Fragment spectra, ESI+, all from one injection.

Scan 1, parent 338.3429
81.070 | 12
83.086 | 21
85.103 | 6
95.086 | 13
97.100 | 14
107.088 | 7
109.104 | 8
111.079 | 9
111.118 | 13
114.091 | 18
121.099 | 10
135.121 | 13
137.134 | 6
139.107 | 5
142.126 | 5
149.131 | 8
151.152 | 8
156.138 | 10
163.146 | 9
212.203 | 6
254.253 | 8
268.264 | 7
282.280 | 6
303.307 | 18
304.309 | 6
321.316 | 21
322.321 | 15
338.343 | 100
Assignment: Probably FA 22:1 amide, C22H43NO, as [M+H]+. RT = 490 s

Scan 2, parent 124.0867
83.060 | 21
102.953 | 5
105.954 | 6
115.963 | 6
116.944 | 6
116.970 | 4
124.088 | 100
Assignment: Ion formula probably C6H10N3+. RT = 490 s

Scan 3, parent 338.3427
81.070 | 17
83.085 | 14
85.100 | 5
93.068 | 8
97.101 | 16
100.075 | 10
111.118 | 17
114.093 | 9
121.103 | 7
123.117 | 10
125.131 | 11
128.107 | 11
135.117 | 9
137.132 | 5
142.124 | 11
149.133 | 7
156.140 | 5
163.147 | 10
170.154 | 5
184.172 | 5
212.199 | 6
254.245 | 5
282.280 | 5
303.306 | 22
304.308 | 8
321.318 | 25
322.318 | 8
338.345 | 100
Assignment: The ion is C22H44NO+. RT = 491 s.
Assigned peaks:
- 81.070: C6H9+
- 83.085: C6H11+
- 97.101: C7H13+
- 100.075: C5H10NO+
- 111.118: C8H15+
- 114.093: C6H12NO+
- 123.117: C9H15+
- 128.107: C7H14NO+
- 135.117: C10H15+
- 137.132: C10H17+
- 149.133: C11H17+
- 170.154: C10H20NO+
- 282.280: C18H36NO+ (C4H8 lost)
- 303.306: C22H39+ (H2O + NH3 lost)
- 338.345: precursor

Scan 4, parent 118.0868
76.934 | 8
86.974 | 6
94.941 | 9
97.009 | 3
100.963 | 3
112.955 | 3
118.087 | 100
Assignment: Ion formula probably C5H12NO2+. RT = 491 s

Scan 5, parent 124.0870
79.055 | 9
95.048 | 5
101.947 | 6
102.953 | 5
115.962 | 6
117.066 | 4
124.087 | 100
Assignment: Ion formula probably C6H10N3+. RT = 492 s

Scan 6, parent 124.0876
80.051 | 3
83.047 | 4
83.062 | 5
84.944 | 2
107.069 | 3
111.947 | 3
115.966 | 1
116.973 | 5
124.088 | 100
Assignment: Ion formula probably C6H10N3+. A better scan would help confirm this. RT = 493 s

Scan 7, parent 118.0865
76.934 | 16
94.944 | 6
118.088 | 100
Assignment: Ion formula probably C5H12NO2+. A better scan would help confirm this. RT = 494 s

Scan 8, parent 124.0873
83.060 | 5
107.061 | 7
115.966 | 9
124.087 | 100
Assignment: The ion is C6H10N3+. A better scan would help confirm this. RT = 494 s.
Assigned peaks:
- 83.060: C4H7N2+ (C2H3N lost)
- 107.061: C6H7N2+ (NH3 lost)
- 124.087: precursor

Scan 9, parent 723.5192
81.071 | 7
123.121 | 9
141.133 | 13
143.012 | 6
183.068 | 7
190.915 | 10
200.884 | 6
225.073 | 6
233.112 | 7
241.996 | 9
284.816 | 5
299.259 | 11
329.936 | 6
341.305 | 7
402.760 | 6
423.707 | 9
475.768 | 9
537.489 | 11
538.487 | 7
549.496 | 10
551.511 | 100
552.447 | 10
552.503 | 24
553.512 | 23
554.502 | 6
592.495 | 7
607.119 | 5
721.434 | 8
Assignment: Ion formula probably C38H76O10P+. A better scan would help confirm this. RT = 495 s

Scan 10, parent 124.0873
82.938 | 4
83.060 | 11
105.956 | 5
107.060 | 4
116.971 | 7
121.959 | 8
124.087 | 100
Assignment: The ion is C6H10N3+. RT = 495 s

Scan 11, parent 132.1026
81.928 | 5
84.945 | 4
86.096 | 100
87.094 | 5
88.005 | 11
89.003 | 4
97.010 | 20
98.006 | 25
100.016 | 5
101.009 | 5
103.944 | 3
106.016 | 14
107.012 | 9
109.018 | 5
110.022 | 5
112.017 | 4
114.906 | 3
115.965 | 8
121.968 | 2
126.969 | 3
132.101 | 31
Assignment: Tentatively Leucine, CC(C)CC(N)C(=O)O or a related isomer (C6H13NO2, [M+H]+). A better scan would help confirm this. RT = 496 s.
Assigned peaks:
- 86.096: C5H12N+ (CH2O2 lost)
Ranked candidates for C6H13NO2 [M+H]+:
- Leucine, CC(C)CC(N)C(=O)O: 0.55
- Isoleucine, CCC(C)C(N)C(=O)O: 0.10
- something else: 0.35

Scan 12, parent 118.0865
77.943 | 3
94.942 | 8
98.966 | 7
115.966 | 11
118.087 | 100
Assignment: Ion formula probably C5H12NO2+. RT = 497 s

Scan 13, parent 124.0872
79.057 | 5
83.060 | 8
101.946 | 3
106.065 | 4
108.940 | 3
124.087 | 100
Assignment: The ion is C6H10N3+. RT = 500 s

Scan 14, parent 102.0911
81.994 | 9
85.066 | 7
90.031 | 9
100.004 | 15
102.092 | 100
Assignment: Ion formula probably C5H12NO+. A better scan would help confirm this. RT = 501 s

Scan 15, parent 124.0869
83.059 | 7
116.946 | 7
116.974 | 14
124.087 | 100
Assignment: The ion is C6H10N3+. A better scan would help confirm this. RT = 502 s

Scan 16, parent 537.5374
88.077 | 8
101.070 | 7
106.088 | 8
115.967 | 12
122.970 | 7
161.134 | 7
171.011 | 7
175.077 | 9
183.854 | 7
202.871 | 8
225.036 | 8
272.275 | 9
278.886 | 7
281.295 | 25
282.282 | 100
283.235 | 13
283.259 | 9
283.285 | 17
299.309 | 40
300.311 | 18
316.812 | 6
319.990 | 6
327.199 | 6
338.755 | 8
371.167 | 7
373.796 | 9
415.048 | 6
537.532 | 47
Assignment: Ion formula probably C34H69N2O2+. RT = 504 s

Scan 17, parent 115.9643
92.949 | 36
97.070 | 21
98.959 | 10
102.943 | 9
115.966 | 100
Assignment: Likely inorganic or metal-containing ion. RT = 504 s

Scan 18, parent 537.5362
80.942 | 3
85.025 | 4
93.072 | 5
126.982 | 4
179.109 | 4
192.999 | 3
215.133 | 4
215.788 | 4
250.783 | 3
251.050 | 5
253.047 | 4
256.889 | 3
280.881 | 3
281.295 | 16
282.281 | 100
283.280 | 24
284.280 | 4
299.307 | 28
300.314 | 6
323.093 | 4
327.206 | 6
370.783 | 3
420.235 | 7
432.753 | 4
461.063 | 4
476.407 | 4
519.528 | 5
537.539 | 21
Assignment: Tentatively N-[2-(hexadecanoylamino)ethyl]hexadecanamide, CCCCCCCCCCCCCCCC(=O)NCCNC(=O)CCCCCCCCCCCCCCC or a related isomer (C34H68N2O2, [M+H]+). A better scan would help confirm this. RT = 504 s.
Assigned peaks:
- 281.295: C18H37N2+
- 282.281: C18H36NO+
- 299.307: C18H39N2O+
- 519.528: C34H67N2O+ (H2O lost)
- 537.539: precursor
Ranked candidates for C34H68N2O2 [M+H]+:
- N-[2-(hexadecanoylamino)ethyl]hexadecanamide, CCCCCCCCCCCCCCCC(=O)NCCNC(=O)CCCCCCCCCCCCCCC: 0.63
- something else: 0.37

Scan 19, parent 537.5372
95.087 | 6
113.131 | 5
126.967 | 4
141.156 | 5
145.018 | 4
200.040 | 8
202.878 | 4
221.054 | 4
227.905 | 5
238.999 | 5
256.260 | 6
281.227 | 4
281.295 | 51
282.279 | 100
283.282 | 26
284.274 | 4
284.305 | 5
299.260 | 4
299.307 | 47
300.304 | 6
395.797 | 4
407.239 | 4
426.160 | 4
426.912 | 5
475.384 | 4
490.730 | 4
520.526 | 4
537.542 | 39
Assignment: Tentatively N-[2-(hexadecanoylamino)ethyl]hexadecanamide, CCCCCCCCCCCCCCCC(=O)NCCNC(=O)CCCCCCCCCCCCCCC or a related isomer (C34H68N2O2, [M+H]+). A better scan would help confirm this. RT = 505 s.
Assigned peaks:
- 95.087: C7H11+
- 281.295: C18H37N2+
- 282.279: C18H36NO+
- 299.307: C18H39N2O+
- 537.542: precursor
Ranked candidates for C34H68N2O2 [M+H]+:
- N-[2-(hexadecanoylamino)ethyl]hexadecanamide, CCCCCCCCCCCCCCCC(=O)NCCNC(=O)CCCCCCCCCCCCCCC: 0.63
- something else: 0.37

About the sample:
Acquired on: maXis
Run type: blank
Dataset: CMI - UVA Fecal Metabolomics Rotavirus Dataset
